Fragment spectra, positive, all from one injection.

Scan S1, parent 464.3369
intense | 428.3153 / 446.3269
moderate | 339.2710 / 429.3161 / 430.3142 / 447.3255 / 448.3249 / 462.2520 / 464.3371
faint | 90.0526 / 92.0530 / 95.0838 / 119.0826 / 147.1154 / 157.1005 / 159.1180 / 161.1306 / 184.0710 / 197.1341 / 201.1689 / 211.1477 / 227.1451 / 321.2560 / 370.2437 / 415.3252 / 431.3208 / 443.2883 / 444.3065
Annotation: Composition C27H46NO5+; not identified further. A better scan would help confirm this. RT 371 s.

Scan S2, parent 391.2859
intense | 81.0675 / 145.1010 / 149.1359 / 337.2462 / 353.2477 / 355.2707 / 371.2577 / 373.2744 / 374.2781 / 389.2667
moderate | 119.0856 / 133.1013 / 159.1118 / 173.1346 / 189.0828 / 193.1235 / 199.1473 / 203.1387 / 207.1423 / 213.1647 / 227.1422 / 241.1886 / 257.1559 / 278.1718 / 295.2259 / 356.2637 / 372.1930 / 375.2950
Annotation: Composition C24H39O4+; not identified further. A better scan would help confirm this. RT 371 s.

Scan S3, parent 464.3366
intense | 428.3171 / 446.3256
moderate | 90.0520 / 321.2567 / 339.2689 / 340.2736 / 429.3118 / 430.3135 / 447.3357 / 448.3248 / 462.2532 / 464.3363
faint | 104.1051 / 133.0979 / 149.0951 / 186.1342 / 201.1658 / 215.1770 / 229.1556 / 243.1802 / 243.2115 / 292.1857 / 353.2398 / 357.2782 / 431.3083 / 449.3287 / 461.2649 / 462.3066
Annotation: Likely formula C27H45NO5 ([M+H]+, ion C27H46NO5+). RT 372 s.

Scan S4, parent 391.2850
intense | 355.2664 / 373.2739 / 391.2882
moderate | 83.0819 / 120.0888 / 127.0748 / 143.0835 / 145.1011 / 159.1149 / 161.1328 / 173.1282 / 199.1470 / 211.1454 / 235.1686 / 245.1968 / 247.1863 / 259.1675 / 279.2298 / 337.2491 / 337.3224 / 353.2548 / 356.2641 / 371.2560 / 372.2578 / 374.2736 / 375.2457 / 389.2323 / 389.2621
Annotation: Composition C24H39O4+; not identified further. RT 372 s.

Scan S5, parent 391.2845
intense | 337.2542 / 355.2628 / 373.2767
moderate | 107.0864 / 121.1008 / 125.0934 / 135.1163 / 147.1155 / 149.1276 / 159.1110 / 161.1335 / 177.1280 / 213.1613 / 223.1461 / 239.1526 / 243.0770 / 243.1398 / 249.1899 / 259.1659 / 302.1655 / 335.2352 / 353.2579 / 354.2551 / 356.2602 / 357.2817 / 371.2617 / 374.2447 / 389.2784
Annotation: Composition C24H39O4+; not identified further. RT 373 s.

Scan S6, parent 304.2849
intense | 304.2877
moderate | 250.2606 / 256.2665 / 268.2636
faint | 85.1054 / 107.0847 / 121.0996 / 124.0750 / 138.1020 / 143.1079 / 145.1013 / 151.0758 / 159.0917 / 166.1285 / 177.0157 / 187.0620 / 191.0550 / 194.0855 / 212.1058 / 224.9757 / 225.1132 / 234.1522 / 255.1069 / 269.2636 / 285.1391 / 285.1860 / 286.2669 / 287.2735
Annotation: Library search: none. No formula scored well. RT 375 s.

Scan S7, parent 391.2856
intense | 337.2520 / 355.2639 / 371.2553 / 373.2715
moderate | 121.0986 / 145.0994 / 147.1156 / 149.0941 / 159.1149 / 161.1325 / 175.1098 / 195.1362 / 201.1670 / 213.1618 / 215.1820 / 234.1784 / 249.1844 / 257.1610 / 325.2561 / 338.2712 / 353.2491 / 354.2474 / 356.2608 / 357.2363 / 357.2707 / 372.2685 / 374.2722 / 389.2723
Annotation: Composition C24H39O4+; not identified further. RT 375 s.

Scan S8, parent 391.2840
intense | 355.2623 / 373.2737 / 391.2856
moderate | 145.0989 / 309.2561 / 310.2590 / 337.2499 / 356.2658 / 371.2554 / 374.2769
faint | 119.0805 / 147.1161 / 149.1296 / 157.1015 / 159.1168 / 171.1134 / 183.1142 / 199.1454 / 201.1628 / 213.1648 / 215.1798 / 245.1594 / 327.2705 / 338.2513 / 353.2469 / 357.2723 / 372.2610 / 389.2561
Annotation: Composition C24H39O4+; not identified further. A better scan would help confirm this. RT 376 s.

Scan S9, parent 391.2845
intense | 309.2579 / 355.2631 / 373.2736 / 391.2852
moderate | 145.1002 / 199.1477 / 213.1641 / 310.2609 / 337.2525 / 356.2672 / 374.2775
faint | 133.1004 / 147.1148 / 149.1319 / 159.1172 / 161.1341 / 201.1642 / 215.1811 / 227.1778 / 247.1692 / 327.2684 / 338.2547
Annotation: Composition C24H39O4+; not identified further. A better scan would help confirm this. RT 377 s.

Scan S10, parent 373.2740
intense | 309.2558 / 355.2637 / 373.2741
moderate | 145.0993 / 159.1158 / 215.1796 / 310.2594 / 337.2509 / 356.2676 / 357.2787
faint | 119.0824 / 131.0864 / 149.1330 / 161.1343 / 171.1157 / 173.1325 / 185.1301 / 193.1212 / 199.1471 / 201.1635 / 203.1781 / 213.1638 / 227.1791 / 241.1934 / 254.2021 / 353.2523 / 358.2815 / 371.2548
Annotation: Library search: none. No formula scored well. Losses from the precursor: 2 H2O to 337.2509, CH2O2 + H2O to 309.2558. By mass alone: 159.1158 C12H15+. RT 381 s.

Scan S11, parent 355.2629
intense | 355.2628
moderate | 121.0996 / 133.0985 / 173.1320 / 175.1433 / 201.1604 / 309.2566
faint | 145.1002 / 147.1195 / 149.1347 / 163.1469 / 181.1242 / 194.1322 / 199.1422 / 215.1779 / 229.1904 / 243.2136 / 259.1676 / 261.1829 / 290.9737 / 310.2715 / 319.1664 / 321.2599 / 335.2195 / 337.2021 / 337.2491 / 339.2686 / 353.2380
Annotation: Composition C24H35O2+; not identified further. RT 382 s.

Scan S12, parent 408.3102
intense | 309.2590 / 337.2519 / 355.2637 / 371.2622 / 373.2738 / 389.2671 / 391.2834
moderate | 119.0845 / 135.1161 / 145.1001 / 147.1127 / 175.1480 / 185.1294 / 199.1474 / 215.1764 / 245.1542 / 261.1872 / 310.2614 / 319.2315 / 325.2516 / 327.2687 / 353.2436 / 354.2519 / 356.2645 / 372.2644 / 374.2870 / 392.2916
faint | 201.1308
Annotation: Composition C24H42NO4+; not identified further. A better scan would help confirm this. RT 383 s.

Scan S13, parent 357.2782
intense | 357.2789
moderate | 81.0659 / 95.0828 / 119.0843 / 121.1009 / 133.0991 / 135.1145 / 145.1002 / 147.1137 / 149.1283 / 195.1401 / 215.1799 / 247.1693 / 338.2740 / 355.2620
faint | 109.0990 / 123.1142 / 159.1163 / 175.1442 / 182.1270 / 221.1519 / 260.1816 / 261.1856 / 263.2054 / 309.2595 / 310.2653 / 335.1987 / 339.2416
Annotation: Composition C24H37O2+; not identified further. RT 384 s.

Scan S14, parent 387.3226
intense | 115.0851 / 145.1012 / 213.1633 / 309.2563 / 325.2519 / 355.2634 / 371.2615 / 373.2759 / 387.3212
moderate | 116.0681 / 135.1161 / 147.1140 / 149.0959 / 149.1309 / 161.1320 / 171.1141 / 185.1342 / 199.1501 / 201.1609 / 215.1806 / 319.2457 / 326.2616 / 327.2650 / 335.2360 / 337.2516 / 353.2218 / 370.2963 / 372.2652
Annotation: Best ion formula, uncertain: C21H43N2O4+. A better scan would help confirm this. Some main peaks are unassigned, so the spectrum may be mixed. RT 384 s.

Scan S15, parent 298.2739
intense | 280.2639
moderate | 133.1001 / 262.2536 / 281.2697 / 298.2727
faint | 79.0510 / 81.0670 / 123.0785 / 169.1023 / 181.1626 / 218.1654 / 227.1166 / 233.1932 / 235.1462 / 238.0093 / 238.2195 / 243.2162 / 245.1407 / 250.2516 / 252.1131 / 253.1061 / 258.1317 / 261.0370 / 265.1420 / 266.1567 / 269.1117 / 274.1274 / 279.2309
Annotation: Composition C18H36NO2+; not identified further. RT 384 s.

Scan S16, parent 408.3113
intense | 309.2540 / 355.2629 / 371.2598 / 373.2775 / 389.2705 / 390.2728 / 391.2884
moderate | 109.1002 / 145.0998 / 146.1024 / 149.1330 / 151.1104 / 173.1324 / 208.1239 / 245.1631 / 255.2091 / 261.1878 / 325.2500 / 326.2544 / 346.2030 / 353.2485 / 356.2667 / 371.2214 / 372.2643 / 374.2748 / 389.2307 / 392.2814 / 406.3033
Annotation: Best ion formula, uncertain: C24H42NO4+. RT 385 s.

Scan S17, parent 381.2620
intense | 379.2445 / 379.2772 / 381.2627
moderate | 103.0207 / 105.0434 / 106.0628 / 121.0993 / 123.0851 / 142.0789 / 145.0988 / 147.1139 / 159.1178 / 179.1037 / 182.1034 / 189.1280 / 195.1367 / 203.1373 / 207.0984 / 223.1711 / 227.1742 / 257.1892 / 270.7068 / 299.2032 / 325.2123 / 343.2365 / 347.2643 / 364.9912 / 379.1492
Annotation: Best ion formula, uncertain: C22H37O5+. A better scan would help confirm this. Some main peaks are unassigned, so the spectrum may be mixed. RT 385 s.

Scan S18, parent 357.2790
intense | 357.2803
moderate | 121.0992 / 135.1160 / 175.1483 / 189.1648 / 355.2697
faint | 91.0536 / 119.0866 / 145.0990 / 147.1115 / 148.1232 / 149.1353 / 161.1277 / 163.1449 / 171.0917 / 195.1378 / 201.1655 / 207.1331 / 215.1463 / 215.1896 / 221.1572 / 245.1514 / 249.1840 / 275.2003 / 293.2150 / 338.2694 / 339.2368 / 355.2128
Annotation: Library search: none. No formula scored well. By mass alone: 147.1115 C6H15N2O2+, 135.1160 C10H15+, 91.0536 C7H7+. Possible markers: 91.0536 (benzyl or tropylium). RT 385 s.

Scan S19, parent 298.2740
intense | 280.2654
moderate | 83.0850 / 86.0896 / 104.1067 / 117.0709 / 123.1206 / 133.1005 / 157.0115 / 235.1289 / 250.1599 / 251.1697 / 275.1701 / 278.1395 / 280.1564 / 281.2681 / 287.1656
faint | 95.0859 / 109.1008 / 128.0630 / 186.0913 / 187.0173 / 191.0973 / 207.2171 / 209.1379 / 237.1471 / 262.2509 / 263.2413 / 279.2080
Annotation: Composition C18H36NO2+; not identified further. RT 386 s.

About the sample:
Sample origin: Mus musculus
MS platform: maXis
Run details: method: reverse phase C18, ESI positive, maXis Impact HD; treatment: high-fat diet; time: 11 months; antibiotics: none; strain: C57Bl/6; health: NASH, HCC, no IgA; material: feces; genotype: Iga knockout; extract: ethanol-water (9:1)
Title: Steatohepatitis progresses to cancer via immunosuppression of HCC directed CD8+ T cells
